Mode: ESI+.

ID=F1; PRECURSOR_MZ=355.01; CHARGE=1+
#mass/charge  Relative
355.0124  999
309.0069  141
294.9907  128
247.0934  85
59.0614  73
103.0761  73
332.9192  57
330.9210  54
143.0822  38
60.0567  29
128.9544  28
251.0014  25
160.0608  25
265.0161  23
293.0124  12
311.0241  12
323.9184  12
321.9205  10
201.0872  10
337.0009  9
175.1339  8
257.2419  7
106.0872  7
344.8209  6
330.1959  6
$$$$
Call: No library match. No confident formula. Low-mass fragments fit 143.0822 C6H11N2O2+, 103.0761 C5H11O2+. RT 15.2 min.

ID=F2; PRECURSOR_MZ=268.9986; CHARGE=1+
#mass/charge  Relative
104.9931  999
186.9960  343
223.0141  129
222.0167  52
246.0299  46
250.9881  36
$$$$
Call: Likely salt cluster ion: C6H9O6Na4+. (p = 0.97). RT 15.3 min.

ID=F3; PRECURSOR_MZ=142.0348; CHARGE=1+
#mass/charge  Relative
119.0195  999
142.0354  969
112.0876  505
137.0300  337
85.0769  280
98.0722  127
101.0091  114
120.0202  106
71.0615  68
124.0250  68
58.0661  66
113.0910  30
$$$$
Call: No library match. No confident formula. RT 15.4 min.

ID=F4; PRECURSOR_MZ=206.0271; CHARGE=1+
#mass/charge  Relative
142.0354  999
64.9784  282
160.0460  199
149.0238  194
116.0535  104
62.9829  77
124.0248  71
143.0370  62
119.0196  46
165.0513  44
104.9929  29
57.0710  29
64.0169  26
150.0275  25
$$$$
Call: Likely magnesium adduct ion: MgC5H10O7+. (p = 0.52). RT 15.9 min.

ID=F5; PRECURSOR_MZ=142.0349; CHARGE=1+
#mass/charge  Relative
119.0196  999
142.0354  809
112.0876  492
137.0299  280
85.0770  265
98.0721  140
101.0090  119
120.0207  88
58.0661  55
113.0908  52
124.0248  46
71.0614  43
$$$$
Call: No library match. No confident formula. RT 16.5 min.

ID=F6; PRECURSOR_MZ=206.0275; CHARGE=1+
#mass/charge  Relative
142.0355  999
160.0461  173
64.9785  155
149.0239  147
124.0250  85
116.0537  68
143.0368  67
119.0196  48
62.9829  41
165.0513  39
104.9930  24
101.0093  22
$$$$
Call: Likely magnesium adduct ion: MgC5H10O7+. (p = 0.52). RT 16.5 min.

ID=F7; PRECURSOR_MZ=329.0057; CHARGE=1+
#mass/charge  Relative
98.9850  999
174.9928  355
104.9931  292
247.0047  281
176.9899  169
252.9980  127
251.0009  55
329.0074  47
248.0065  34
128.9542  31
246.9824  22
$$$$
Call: Ion formula probably C9H19Cl3O4P+. What was isolated is the M+2 isotope of that ion. RT 16.6 min.

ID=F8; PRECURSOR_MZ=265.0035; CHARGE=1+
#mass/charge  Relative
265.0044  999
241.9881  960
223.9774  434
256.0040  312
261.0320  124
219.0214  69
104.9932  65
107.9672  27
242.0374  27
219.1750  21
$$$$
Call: Likely iron adduct ion: FeC10H11NO4+. (p = 0.57). RT 17.0 min.

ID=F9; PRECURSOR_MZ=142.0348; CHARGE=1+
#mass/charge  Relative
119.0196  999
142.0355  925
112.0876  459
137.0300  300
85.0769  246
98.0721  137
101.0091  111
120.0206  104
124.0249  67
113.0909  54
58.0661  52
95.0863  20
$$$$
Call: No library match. No confident formula. RT 17.0 min.

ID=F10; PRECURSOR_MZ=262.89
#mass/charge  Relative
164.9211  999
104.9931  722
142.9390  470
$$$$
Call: Reads as inorganic or metal-containing ion. (p = 0.80). RT 17.3 min.

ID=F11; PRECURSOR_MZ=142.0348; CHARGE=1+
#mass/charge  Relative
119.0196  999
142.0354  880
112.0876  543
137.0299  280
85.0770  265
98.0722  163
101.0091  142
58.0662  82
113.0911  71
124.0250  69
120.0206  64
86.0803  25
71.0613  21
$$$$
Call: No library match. No confident formula. RT 17.5 min.

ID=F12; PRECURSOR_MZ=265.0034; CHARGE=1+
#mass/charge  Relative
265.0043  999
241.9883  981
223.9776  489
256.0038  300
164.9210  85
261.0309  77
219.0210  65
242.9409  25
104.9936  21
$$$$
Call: Likely iron adduct ion: FeC10H11NO4+. (p = 0.57). RT 17.5 min.

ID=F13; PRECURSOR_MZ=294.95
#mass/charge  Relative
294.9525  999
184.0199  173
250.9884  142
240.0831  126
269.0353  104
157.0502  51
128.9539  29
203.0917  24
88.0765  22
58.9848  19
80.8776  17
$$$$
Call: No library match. No confident formula. Low-mass fragments fit 88.0765 C4H10NO+. RT 17.5 min.

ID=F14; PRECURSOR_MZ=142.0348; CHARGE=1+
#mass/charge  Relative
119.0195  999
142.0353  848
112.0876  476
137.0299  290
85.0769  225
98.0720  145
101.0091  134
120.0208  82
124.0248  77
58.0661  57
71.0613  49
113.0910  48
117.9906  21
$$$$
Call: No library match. No confident formula. RT 18.2 min.

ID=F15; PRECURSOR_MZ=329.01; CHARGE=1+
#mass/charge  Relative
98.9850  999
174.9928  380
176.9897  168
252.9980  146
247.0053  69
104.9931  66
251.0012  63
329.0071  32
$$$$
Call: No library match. No confident formula. RT 18.6 min.

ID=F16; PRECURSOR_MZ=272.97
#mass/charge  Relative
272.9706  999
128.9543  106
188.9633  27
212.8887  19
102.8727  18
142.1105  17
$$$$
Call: Reads as inorganic or metal-containing ion. (p = 0.65). RT 18.8 min.

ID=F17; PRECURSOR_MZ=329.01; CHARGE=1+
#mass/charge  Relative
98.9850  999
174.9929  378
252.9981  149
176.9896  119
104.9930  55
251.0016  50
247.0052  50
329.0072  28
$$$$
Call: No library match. No confident formula. RT 19.0 min.

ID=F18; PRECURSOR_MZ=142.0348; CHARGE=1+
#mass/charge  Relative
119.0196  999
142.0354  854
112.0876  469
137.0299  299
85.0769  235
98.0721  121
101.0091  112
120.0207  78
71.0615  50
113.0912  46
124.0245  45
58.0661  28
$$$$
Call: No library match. No confident formula. RT 19.5 min.

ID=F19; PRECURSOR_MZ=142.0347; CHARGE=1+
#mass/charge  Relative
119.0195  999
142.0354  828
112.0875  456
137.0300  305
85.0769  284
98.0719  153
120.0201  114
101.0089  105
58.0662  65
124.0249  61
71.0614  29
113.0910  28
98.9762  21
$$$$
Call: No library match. No confident formula. RT 20.2 min.

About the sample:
Acquired on: Q Exactive
Preparation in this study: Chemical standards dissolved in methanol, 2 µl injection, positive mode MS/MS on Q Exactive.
Sample: method: positive mode MS/MS, Q Exactive, 2 µl injection; run type: standard; material: chemical standards of root exudate compounds; extract: methanol
Dataset: Library of exudate compounds
Tags: Exudates, compounds, LCMS
